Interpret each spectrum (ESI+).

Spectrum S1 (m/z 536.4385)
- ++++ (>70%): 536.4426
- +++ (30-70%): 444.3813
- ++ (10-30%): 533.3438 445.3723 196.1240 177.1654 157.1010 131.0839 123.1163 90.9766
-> Low-mass fragments fit 157.1010 C12H13+, 123.1163 C9H15+. No confident formula. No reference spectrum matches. Retention 9.7 min.

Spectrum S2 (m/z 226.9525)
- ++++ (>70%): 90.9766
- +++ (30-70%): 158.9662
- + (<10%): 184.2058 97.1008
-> Probably not a sample metabolite as such: salt cluster ion, C3H3O6Na4+. Retention 9.9 min.

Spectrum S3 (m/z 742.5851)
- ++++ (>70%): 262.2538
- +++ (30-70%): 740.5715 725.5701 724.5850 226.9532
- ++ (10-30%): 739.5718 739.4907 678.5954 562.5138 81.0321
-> The ion is C42H80NO9+. A better scan would help confirm this. Retention 9.0 min.

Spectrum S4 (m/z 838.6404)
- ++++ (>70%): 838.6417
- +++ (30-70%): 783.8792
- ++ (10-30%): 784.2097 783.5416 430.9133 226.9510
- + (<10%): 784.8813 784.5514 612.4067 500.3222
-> Tentative composition C46H89NNaO10+. This ion alone may not settle the call. Some main peaks are unassigned, so the spectrum may be mixed. Retention 9.9 min.

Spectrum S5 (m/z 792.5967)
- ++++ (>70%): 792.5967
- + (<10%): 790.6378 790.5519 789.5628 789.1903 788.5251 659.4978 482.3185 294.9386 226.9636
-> The ion is C44H83NNaO9+. This ion alone may not settle the call. Retention 9.6 min.

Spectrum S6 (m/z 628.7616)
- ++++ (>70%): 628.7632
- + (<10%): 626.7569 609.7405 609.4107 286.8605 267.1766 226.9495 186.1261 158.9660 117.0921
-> Likely inorganic or metal-containing ion. A better scan would help confirm this. Retention 9.4 min.

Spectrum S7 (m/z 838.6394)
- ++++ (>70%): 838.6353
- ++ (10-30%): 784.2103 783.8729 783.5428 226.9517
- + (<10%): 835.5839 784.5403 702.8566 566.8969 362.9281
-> Tentative composition C46H89NNaO10+. This ion alone may not settle the call. Retention 9.8 min.

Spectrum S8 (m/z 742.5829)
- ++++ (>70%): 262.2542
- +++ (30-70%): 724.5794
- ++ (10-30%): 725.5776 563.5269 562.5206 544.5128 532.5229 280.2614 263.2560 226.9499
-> The ion is C42H80NO9+. A better scan would help confirm this. Retention 9.1 min.

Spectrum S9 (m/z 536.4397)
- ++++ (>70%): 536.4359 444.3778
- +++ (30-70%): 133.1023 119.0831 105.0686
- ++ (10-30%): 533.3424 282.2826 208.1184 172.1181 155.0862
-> No confident formula. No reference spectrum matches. Retention 9.8 min.

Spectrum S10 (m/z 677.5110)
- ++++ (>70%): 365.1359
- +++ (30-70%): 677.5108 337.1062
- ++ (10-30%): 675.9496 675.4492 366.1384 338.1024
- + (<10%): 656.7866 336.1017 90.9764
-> Tentative composition C37H70N2NaO7+. Retention 9.4 min.

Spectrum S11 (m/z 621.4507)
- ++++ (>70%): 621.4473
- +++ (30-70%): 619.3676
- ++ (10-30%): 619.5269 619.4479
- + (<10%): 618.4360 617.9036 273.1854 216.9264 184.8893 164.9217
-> Tentative composition C38H62NaO5+. This ion alone may not settle the call. Retention 9.2 min.

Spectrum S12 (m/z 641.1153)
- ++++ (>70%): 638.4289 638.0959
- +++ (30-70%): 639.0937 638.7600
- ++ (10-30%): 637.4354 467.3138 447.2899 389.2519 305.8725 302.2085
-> Tentative composition C30H25O16+. A better scan would help confirm this. Some main peaks are unassigned, so the spectrum may be mixed. Retention 9.7 min.

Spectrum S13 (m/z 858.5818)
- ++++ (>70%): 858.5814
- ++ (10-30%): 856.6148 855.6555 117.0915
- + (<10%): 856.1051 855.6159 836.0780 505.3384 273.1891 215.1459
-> Low-mass fragments fit 117.0915 C6H13O2+. No confident formula. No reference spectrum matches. Retention 9.2 min.

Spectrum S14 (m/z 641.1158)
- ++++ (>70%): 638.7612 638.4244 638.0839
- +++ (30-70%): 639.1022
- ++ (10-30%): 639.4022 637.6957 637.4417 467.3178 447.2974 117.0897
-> Tentative composition C30H25O16+. A better scan would help confirm this. Some main peaks are unassigned, so the spectrum may be mixed. Retention 9.7 min.

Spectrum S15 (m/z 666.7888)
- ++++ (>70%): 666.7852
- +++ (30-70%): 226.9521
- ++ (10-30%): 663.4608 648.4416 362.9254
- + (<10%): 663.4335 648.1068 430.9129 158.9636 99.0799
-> Likely inorganic or metal-containing ion. Retention 9.9 min.

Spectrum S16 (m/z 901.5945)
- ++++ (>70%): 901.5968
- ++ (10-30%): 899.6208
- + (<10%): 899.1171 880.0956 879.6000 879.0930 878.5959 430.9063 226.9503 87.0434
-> Low-mass fragments fit 87.0434 C4H7O2+. No confident formula. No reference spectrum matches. Retention 9.5 min.

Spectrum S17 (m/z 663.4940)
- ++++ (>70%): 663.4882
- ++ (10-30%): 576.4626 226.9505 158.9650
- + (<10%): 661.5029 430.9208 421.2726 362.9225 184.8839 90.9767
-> Tentative composition C36H68N2NaO7+. A better scan would help confirm this. Retention 9.2 min.

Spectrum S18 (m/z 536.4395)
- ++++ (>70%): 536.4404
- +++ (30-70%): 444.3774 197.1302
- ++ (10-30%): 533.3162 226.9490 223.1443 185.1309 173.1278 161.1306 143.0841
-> No confident formula. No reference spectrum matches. Retention 9.7 min.

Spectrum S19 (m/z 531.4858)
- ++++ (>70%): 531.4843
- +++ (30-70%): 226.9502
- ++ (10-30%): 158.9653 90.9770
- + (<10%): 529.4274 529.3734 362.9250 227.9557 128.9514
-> Tentative composition C32H64N2NaO2+. This ion alone may not settle the call. Retention 9.7 min.

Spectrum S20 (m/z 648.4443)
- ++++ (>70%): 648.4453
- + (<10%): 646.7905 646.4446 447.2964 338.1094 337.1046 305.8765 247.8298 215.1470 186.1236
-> No confident formula. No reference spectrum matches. Retention 9.7 min.

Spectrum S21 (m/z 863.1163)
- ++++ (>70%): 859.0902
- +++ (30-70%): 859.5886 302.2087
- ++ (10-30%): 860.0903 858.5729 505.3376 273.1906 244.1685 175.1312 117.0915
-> Low-mass fragments fit 117.0915 C6H13O2+. No confident formula. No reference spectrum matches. Retention 9.1 min.

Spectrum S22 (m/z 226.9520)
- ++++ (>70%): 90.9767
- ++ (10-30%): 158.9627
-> Likely inorganic or metal-containing ion. Retention 9.4 min.

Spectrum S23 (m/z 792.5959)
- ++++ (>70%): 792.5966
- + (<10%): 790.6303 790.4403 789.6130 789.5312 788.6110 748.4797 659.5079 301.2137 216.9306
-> Tentative composition C44H83NNaO9+. This ion alone may not settle the call. Retention 9.7 min.

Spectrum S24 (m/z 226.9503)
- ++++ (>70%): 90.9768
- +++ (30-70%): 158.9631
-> Probably not a sample metabolite as such: salt cluster ion, C3HO4F3Na3+. A better scan would help confirm this. Retention 9.4 min.

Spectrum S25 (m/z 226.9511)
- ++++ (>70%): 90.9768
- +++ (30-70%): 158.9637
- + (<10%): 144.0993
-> Probably not a sample metabolite as such: salt cluster ion, C3HO4F3Na3+. Retention 9.8 min.

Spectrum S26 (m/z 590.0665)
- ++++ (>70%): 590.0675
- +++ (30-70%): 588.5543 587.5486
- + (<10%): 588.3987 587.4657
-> Likely inorganic or metal-containing ion. A better scan would help confirm this. Retention 9.1 min.

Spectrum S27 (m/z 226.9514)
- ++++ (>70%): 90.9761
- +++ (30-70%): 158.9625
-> Probably not a sample metabolite as such: salt cluster ion, C3HO4F3Na3+. Retention 9.4 min.

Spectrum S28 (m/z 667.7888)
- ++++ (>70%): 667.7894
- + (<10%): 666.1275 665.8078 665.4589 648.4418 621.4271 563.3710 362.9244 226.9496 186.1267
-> Likely inorganic or metal-containing ion. A better scan would help confirm this. Retention 9.9 min.

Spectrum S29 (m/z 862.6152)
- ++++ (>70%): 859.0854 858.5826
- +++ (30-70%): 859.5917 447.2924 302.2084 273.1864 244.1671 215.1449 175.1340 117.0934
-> No confident formula. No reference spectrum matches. Retention 9.1 min.

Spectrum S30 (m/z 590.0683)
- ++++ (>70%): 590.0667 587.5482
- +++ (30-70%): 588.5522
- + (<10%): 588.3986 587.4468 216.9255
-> Likely inorganic or metal-containing ion. Retention 9.1 min.

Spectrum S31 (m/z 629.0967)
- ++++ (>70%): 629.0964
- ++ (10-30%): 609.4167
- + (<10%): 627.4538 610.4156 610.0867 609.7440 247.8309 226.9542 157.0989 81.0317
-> Likely inorganic or metal-containing ion. A better scan would help confirm this. Retention 9.4 min.

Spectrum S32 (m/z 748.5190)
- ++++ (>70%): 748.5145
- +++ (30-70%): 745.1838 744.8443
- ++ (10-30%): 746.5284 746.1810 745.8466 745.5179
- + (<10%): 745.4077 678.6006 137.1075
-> Low-mass fragments fit 137.1075 C8H13N2+. No confident formula. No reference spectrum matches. Retention 9.0 min.

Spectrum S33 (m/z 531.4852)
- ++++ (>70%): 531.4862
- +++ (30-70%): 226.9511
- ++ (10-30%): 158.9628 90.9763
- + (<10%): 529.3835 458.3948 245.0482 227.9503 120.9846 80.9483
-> The ion is C32H64N2NaO2+. This ion alone may not settle the call. Some main peaks are unassigned, so the spectrum may be mixed. Retention 9.7 min.

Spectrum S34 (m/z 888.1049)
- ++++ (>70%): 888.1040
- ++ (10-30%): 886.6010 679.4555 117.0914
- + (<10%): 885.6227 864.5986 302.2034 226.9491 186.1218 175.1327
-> Low-mass fragments fit 117.0914 C6H13O2+. No confident formula. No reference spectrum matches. Retention 9.3 min.

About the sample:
Sample origin: Homo sapiens
MS platform: maXis
Preparation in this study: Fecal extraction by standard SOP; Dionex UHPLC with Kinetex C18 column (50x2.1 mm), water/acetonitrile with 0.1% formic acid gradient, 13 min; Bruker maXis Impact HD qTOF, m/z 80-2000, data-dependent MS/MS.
Material: feces
Title: Danone fermentation study
